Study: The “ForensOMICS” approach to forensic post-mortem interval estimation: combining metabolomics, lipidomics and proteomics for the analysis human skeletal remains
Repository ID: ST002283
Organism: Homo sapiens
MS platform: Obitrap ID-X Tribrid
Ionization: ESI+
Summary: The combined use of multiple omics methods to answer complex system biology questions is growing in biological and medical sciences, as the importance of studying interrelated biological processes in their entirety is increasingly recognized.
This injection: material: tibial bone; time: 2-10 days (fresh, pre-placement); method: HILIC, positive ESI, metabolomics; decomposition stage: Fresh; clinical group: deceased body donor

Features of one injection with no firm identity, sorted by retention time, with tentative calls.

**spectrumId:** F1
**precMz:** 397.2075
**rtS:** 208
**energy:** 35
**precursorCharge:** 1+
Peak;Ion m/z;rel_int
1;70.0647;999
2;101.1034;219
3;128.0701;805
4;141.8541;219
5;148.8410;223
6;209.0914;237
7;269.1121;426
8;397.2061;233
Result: Formula candidates: C18H29N4O6+, score 0.10. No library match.

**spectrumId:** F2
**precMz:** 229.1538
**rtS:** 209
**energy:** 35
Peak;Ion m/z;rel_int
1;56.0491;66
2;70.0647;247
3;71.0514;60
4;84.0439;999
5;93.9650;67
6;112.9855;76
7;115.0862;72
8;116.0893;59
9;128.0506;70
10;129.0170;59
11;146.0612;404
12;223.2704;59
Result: Best ion formula, uncertain: C11H21N2O3+. A better scan would help confirm this.
Fragment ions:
- 56.0491 C3H6N+
- 70.0647 C4H8N+
- 84.0439 C4H6NO+
- 115.0862 C5H11N2O+

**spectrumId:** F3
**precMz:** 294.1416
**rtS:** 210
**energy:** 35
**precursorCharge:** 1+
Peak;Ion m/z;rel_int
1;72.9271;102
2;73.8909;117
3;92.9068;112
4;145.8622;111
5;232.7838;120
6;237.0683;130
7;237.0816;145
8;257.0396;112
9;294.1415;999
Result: Ion formula C12H21N3NaO4+; adduct and structure open. This ion alone may not settle the call.
